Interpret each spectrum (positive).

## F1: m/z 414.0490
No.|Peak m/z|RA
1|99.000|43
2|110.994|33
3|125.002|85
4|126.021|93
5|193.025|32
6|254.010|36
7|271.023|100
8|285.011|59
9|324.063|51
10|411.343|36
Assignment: Candidate ion formulas, none certain: C16H17ClN3O6S+, score 0.08. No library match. tR 437 s.

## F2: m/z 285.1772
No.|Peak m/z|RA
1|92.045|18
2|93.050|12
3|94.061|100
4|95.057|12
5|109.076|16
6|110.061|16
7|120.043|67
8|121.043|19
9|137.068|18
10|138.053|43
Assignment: Ion formula C14H25N2O4+; adduct and structure open. Some main peaks are unassigned, so the spectrum may be mixed. tR 350 s.

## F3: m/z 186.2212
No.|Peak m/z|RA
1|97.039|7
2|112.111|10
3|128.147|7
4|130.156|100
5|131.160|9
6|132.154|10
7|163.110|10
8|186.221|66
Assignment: Ion formula C12H28N+; adduct and structure open. A better scan would help confirm this. Some main peaks are unassigned, so the spectrum may be mixed. tR 452 s.

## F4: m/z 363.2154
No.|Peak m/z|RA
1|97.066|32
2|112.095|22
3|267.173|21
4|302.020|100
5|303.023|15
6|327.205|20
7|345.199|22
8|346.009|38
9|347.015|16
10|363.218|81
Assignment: Formula: undetermined. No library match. tR 442 s.

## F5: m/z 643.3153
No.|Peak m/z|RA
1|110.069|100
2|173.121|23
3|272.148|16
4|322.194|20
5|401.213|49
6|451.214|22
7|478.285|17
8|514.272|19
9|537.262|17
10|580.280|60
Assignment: Losses from the precursor: C5H7NO3 to 514.272. Formula: undetermined. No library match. tR 374 s.

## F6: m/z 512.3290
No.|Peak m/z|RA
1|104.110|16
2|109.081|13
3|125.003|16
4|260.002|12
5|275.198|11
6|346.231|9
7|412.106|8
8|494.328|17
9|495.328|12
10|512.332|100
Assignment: Best ion formula, uncertain: C24H51NO8P+. A better scan would help confirm this. tR 491 s.

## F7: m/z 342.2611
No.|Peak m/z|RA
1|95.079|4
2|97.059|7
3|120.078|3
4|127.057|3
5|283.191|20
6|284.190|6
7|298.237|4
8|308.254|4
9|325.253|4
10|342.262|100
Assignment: Best ion formula, uncertain: C19H36NO4+. tR 490 s.

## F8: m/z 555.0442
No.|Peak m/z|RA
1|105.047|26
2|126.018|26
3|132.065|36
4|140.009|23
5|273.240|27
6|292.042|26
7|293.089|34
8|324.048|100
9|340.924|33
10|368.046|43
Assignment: Fragments with one fitting formula: 132.065 C5H10NO3+, 126.018 C5H4NO3+. Formula: undetermined. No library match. tR 133 s.

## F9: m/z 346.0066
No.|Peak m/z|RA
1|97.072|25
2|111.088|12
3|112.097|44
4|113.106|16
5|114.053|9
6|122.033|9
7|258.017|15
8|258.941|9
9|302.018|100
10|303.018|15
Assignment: Losses from the precursor: CO2 to 302.018. Fragments with one fitting formula: 122.033 C5H4N3O+, 113.106 C6H13N2+. Formula: undetermined. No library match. tR 475 s.

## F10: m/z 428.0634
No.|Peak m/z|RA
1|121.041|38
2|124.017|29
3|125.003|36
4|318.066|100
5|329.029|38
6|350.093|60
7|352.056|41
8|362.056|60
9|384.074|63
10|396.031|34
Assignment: Losses from the precursor: CO2 to 384.074. Formula: undetermined. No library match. tR 367 s.

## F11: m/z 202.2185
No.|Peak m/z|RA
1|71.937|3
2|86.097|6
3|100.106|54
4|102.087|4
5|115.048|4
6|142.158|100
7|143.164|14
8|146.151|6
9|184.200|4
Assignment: Fragments with one fitting formula: 86.097 C5H12N+. Formula: undetermined. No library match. tR 424 s.

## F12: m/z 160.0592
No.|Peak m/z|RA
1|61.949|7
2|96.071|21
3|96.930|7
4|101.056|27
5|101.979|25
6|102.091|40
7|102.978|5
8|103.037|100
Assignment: Best ion formula, uncertain: C6H10NO4+. A better scan would help confirm this. Some main peaks are unassigned, so the spectrum may be mixed. tR 95 s.

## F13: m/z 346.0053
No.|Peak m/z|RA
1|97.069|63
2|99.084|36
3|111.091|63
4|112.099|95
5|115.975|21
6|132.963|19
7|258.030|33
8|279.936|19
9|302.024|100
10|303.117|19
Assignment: Fragments with one fitting formula: 111.091 C6H11N2+. Formula: undetermined. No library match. tR 1 s.

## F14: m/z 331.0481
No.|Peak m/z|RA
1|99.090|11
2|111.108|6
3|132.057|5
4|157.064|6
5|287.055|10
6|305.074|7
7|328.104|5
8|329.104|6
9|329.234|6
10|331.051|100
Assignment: Fragments with one fitting formula: 99.090 C5H11N2+. Formula: undetermined. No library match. tR 93 s.

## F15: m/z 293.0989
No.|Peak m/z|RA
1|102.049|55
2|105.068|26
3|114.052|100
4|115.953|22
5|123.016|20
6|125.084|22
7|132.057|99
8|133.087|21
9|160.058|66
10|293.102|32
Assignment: Formula: undetermined. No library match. tR 478 s.

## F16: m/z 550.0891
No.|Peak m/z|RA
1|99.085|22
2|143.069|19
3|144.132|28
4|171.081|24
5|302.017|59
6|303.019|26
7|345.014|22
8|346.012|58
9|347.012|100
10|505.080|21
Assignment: Losses from the precursor: C8H13NO5 to 347.012. Formula: undetermined. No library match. tR 263 s.

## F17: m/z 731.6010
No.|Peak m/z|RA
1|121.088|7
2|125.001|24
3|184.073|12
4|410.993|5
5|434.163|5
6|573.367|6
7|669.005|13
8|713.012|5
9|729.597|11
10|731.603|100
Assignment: Best ion formula, uncertain: C41H84N2O6P+. tR 478 s.

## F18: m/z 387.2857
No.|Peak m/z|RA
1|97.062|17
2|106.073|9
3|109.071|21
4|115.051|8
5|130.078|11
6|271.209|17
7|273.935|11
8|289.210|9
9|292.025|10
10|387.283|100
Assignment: Formula: undetermined. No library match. tR 36 s.

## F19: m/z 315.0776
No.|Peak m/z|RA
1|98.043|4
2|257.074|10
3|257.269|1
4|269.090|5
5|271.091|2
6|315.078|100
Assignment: Ion formula C10H16N2NaO8+; adduct and structure open. This ion alone may not settle the call. tR 194 s.

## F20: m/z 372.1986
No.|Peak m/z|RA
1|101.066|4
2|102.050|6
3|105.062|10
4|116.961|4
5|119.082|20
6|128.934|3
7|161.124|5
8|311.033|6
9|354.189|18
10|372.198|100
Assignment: Losses from the precursor: H2O to 354.189. Formula: undetermined. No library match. tR 286 s.

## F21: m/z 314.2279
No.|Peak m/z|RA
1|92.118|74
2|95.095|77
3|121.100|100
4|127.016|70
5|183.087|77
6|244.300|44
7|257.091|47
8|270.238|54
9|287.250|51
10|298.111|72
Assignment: Losses from the precursor: CO2 to 270.238. Formula: undetermined. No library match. tR 459 s.

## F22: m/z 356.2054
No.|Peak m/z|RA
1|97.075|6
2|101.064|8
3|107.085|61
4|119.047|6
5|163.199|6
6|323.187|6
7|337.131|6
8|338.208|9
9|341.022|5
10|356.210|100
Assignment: Fragments with one fitting formula: 107.085 C8H11+, 97.075 C5H9N2+. Formula: undetermined. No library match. tR 401 s.

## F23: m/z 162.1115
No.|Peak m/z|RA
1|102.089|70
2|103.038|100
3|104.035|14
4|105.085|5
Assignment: Best ion formula, uncertain: C7H16NO3+. A better scan would help confirm this. Estimated probability 0.90. tR 90 s.
Peaks:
- 103.038 C4H7O3+

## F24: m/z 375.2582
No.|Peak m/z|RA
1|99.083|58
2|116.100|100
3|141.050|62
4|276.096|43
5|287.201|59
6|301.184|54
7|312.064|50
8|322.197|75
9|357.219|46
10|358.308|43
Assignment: Formula: undetermined. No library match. tR 390 s.

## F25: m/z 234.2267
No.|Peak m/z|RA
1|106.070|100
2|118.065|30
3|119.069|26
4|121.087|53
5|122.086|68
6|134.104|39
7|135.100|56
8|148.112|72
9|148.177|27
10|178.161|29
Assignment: Formula: undetermined. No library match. tR 457 s.

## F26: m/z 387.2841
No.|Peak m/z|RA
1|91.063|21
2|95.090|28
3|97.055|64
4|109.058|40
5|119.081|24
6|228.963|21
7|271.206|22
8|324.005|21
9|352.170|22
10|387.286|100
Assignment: Ion formula C25H39O3+; adduct and structure open. A better scan would help confirm this. Some main peaks are unassigned, so the spectrum may be mixed. tR 299 s.

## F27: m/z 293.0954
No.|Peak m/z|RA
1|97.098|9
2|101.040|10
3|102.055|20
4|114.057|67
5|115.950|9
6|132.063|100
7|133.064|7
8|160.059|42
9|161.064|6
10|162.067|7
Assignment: Best ion formula, uncertain: C10H17N2O8+. A better scan would help confirm this. tR 376 s.

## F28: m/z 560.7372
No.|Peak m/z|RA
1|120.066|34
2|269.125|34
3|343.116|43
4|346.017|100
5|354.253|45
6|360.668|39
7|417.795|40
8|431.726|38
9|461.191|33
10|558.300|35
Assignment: Formula: undetermined. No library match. tR 324 s.

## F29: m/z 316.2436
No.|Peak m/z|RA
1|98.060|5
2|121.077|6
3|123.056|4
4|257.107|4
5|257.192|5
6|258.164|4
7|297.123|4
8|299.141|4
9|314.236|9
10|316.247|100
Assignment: Best ion formula, uncertain: C17H34NO4+. A better scan would help confirm this. tR 479 s.

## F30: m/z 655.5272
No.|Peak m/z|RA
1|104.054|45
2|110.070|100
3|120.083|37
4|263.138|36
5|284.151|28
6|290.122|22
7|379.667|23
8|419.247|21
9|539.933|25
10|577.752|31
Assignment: Fragments with one fitting formula: 110.070 C5H8N3+. Often a marker: 110.070 (histidine immonium); isomers are possible. Formula: undetermined. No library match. tR 381 s.

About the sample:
Source: Homo sapiens
Mass spectrometer: micrOTOF-Q II
Data set: Study on the metabolomics and lipidomics approach of cells infected by SARS-CoV-2 virus
Tags: mass spectrometry, metabolomics, lipidomics, SARS-CoV-2
